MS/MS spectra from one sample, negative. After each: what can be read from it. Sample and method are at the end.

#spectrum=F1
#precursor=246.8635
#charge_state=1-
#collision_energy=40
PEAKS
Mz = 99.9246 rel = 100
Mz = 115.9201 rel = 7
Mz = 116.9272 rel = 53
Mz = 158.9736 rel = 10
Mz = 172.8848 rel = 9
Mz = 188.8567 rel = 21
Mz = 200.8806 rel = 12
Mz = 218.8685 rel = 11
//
Likely inorganic or metal-containing ion. The spectrum may be mixed. RT = 46 s

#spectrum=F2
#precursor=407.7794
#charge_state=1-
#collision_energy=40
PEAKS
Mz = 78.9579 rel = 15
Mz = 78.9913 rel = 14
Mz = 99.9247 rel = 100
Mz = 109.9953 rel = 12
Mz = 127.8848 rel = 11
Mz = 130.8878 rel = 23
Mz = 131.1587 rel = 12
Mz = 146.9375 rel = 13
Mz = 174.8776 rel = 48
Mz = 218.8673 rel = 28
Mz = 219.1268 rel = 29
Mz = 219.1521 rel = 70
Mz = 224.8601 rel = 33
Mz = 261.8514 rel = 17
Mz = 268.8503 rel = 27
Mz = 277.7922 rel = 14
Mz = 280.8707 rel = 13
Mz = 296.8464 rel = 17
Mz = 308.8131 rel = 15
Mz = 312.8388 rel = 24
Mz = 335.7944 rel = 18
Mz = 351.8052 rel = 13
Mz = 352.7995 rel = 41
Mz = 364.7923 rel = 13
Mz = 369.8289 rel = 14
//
Likely inorganic or metal-containing ion. RT = 46 s

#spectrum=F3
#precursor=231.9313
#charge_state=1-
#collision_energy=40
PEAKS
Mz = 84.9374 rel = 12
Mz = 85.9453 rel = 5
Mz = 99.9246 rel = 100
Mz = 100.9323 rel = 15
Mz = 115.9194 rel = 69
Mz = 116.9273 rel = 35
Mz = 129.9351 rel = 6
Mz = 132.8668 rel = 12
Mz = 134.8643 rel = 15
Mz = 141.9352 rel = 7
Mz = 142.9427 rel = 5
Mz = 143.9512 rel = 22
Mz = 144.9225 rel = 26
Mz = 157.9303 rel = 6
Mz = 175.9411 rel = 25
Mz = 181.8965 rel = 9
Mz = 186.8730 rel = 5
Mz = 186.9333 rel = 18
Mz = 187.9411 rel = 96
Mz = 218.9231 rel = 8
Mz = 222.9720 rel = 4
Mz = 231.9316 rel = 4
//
Likely inorganic or metal-containing ion. RT = 46 s

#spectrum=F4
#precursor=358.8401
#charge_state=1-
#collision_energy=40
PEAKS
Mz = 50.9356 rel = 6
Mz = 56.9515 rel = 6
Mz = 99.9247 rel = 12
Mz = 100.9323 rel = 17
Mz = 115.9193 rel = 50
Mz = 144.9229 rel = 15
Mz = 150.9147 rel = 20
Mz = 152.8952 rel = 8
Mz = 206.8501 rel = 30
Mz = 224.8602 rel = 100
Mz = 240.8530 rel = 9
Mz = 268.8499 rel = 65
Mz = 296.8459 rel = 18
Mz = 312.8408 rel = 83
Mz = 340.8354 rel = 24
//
Likely inorganic or metal-containing ion. RT = 47 s

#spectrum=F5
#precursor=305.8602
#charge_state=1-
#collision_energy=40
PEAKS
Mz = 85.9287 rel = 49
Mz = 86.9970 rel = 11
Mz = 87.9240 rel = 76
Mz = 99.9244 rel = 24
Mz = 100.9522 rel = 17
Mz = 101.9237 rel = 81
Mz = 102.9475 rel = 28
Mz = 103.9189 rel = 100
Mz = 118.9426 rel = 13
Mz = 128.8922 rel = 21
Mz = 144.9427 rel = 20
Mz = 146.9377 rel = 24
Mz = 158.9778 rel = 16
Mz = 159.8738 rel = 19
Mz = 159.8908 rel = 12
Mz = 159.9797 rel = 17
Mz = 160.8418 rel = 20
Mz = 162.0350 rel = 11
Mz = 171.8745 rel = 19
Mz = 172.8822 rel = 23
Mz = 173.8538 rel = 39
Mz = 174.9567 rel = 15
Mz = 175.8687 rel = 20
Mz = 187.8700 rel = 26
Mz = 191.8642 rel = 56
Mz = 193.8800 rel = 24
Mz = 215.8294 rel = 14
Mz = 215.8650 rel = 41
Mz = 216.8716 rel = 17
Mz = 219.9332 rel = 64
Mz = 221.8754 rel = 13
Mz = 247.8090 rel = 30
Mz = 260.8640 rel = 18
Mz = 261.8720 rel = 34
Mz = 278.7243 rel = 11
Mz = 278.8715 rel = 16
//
Likely inorganic or metal-containing ion. RT = 47 s

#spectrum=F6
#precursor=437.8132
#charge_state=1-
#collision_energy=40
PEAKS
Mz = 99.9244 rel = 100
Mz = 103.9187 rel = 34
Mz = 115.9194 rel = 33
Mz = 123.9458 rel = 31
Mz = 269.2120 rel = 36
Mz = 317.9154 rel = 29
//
Likely inorganic or metal-containing ion. RT = 47 s

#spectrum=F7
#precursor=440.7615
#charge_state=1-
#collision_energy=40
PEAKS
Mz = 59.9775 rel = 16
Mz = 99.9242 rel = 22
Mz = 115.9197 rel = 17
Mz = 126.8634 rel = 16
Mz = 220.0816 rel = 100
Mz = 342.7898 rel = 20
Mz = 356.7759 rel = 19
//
Likely inorganic or metal-containing ion. RT = 48 s

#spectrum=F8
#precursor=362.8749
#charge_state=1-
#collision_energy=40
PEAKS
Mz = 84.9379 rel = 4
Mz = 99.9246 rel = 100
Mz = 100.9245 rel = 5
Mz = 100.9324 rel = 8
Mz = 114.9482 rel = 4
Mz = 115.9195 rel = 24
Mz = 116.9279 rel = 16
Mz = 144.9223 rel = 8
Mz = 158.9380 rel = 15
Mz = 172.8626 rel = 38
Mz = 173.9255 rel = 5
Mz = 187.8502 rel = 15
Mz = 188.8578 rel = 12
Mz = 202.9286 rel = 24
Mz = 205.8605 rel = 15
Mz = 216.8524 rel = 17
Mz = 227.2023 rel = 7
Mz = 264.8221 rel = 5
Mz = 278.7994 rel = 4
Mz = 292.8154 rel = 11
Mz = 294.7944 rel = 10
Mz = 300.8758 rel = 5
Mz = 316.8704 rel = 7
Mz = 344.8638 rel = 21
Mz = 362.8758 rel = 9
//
Likely inorganic or metal-containing ion. RT = 48 s

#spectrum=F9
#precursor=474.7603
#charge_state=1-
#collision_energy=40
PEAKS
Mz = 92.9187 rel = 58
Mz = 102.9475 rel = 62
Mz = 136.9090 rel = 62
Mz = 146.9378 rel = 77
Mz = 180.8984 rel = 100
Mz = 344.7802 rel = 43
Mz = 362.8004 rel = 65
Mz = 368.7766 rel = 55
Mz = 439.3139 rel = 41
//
Likely inorganic or metal-containing ion. RT = 49 s

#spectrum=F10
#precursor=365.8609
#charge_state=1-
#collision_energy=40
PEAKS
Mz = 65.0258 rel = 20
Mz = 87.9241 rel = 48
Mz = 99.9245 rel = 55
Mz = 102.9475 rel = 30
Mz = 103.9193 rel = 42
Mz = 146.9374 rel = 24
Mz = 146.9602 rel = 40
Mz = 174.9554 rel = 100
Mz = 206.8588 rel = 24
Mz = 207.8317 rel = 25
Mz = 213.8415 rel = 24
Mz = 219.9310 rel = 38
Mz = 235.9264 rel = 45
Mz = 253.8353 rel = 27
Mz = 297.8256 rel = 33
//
Likely inorganic or metal-containing ion. The spectrum may be mixed. RT = 49 s

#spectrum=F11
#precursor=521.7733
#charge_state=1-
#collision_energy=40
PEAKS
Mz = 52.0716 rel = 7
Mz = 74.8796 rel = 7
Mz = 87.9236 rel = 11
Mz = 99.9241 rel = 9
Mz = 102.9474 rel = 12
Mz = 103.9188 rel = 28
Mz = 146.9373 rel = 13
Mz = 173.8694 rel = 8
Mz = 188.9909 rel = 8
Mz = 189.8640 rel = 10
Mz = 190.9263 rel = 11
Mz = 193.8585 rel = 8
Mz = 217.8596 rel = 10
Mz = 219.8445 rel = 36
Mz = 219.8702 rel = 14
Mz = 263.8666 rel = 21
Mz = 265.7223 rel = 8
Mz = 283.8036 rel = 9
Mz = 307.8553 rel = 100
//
Likely inorganic or metal-containing ion. RT = 49 s

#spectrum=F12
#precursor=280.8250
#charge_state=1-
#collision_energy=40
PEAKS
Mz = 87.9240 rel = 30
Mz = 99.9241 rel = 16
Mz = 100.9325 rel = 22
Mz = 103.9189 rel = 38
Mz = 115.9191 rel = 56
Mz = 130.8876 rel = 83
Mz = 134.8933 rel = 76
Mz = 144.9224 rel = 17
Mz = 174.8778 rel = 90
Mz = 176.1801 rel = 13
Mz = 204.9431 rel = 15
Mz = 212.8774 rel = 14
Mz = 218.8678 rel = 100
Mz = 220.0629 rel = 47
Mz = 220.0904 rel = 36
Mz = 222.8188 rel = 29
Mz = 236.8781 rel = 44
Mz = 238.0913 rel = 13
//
Likely inorganic or metal-containing ion. The spectrum may be mixed. RT = 50 s

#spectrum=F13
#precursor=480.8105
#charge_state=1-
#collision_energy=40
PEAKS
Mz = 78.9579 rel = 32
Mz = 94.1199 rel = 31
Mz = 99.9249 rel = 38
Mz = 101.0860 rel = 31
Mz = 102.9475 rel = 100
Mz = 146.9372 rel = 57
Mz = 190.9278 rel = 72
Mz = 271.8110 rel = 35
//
Likely inorganic or metal-containing ion. The spectrum may be mixed. RT = 50 s

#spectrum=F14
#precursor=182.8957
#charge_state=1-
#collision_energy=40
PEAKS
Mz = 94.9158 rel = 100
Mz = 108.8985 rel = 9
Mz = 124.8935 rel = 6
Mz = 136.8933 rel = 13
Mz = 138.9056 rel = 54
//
Likely inorganic or metal-containing ion. RT = 51 s

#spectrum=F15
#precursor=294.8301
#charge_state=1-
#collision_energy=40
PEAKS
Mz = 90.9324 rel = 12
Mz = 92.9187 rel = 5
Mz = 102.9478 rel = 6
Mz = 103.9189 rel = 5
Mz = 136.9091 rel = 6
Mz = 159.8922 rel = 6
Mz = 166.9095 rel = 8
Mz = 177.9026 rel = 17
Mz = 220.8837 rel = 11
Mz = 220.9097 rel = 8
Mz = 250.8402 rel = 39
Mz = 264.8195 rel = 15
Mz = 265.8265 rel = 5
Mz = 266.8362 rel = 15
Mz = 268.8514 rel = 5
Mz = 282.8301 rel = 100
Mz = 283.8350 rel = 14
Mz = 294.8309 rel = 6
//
Likely inorganic or metal-containing ion. RT = 51 s

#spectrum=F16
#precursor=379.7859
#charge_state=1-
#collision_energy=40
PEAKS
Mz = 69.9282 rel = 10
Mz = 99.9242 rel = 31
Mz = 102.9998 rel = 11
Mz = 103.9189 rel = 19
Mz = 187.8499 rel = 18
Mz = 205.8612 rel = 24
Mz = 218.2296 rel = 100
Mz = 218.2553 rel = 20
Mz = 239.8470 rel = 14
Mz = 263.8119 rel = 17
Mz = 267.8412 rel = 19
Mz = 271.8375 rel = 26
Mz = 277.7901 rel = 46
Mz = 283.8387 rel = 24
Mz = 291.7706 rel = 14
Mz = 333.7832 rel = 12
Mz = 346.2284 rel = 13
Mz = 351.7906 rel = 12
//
Likely inorganic or metal-containing ion. RT = 51 s

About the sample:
Source: Edwardsiella tarda
Instrument: Agilent 6470A
Preparation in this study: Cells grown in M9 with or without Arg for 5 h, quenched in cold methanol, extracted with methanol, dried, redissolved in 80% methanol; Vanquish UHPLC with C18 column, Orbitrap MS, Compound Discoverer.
This injection: time: 5 h; medium: M9 minimal medium; material: Bacterial cells; strain: ATCC 15947; treatment: exogenous L-arginine
Project: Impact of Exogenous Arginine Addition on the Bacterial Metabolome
